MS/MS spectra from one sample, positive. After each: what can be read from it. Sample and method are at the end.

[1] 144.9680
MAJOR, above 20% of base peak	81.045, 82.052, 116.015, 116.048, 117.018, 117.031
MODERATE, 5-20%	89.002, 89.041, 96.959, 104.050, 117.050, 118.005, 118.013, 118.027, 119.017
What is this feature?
Formula: undetermined. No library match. Retention time: 31 s.

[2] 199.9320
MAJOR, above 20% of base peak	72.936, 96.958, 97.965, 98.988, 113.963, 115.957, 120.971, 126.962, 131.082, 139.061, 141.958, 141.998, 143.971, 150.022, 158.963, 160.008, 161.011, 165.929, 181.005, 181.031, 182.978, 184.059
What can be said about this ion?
Likely inorganic or metal-containing ion. Retention time: 63 s.

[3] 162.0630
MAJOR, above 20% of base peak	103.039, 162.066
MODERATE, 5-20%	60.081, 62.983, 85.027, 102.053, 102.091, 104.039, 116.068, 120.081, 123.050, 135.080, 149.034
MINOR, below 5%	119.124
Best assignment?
Small ions: 103.039 C4H7O3+. Formula: undetermined. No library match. Retention time: 17 s.

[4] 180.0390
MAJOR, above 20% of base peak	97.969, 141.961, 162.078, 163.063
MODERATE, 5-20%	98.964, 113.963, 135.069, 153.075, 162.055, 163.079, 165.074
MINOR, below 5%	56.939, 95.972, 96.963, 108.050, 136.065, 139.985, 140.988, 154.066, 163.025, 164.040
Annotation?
Likely inorganic or metal-containing ion. Retention time: 31 s.

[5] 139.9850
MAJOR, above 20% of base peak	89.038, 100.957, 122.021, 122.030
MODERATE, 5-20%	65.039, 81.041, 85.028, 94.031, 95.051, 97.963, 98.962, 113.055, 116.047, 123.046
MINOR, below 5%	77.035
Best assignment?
Formula: undetermined. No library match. Retention time: 35 s.

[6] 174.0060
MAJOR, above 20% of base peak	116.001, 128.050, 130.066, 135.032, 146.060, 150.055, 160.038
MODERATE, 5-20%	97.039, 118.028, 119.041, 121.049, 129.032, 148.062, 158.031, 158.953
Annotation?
Small ions: 97.039 C4H5N2O+. Formula: undetermined. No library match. Retention time: 37 s.

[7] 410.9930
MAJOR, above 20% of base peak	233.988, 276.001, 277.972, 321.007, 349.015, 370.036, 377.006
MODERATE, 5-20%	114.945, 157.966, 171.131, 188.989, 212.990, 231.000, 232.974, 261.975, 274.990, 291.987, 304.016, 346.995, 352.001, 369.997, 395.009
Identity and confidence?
Losses from the precursor: H2S to 377.006. Ranked ion formulas (unconfirmed): C10H13N4O8P2S+ (78% of fragment height). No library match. Retention time: 44 s.

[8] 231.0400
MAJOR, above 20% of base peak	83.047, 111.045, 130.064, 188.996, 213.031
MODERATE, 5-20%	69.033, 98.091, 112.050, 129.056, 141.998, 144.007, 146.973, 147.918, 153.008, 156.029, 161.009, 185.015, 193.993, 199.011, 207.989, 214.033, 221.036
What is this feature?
Small ions: 111.045 C6H7O2+. Formula: undetermined. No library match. Retention time: 65 s.

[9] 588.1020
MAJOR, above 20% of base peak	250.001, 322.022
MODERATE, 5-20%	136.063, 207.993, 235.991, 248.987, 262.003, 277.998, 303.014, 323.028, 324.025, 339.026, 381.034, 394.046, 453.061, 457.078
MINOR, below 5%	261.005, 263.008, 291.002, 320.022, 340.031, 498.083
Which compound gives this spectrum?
Ranked ion formulas (unconfirmed): C18H28N3O15P2+ (100% of fragment height). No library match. Retention time: 52 s.

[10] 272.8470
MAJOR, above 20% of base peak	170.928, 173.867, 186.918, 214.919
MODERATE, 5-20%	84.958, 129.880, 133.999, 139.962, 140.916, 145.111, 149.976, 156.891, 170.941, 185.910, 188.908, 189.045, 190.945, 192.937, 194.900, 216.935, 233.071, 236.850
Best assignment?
Likely inorganic or metal-containing ion. Retention time: 14 s.

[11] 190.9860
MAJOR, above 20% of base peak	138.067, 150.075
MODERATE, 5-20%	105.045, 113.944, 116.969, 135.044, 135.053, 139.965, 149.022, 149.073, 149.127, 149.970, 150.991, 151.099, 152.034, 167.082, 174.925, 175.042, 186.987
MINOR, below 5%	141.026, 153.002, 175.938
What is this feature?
Formula: undetermined. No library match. Retention time: 70 s.

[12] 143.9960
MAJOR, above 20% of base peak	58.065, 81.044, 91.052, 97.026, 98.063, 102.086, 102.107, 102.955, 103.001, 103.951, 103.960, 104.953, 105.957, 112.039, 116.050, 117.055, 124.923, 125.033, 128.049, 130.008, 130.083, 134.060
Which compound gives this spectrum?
Formula: undetermined. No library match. Retention time: 21 s.

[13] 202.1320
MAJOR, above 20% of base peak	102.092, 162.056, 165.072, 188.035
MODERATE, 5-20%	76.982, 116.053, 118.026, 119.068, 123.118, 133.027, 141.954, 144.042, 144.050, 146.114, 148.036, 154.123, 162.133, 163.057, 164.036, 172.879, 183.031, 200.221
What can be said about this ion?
Small ions: 123.118 C9H15+. Formula: undetermined. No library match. Retention time: 36 s.

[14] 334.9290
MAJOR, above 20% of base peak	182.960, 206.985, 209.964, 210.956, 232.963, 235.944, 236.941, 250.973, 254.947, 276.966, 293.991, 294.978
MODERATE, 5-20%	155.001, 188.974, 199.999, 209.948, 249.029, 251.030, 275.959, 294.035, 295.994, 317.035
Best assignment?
Likely inorganic or metal-containing ion. Retention time: 74 s.

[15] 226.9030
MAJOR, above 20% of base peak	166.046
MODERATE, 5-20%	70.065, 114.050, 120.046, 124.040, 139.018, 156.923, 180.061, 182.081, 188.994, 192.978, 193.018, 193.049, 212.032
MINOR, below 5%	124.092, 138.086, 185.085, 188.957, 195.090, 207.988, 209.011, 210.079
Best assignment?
Formula: undetermined. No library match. Retention time: 18 s.

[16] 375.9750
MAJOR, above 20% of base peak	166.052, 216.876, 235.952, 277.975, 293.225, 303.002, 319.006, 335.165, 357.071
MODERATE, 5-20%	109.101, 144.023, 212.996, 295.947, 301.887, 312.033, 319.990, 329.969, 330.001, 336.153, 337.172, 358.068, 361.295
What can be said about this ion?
Losses from the precursor: CH2O2 to 329.969. Small ions: 109.101 C8H13+. Formula: undetermined. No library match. Retention time: 23 s.

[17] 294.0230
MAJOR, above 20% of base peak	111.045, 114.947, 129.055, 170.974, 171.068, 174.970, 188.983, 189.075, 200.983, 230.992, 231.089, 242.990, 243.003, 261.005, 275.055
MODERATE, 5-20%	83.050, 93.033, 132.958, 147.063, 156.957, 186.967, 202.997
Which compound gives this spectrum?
Small ions: 111.045 C6H7O2+, 83.050 C5H7O+. Formula: undetermined. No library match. Retention time: 66 s.

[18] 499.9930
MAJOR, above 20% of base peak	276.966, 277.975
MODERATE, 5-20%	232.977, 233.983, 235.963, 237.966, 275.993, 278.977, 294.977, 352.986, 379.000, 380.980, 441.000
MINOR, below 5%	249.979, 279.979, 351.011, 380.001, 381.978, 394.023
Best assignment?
Likely inorganic or metal-containing ion. Retention time: 43 s.

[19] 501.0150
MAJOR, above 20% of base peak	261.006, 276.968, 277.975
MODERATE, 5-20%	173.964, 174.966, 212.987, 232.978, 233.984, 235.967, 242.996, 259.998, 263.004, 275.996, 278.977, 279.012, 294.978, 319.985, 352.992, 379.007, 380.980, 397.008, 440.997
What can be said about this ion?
Likely inorganic or metal-containing ion. Retention time: 21 s.

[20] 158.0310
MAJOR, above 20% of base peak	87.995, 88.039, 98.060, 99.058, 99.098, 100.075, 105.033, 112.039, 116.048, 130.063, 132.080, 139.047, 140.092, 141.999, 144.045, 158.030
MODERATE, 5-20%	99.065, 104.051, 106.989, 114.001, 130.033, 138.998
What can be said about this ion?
Small ions: 112.039 C5H6NO2+, 88.039 C3H6NO2+. Formula: undetermined. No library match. Retention time: 75 s.

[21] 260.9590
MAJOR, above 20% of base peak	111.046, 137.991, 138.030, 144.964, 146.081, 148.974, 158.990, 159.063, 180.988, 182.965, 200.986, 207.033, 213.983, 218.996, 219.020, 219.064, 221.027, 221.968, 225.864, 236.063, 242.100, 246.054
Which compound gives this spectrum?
Formula: undetermined. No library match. Retention time: 65 s.

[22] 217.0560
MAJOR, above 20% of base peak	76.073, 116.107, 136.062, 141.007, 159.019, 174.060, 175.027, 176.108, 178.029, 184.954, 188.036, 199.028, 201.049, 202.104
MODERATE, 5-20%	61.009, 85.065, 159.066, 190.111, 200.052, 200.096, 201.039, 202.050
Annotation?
Formula: undetermined. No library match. Retention time: 18 s.

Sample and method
Organism or sample type: Lecanicillium psalliotae
MS platform: Xevo TQ MS
Medium: brown rice
Strain: H35
Study: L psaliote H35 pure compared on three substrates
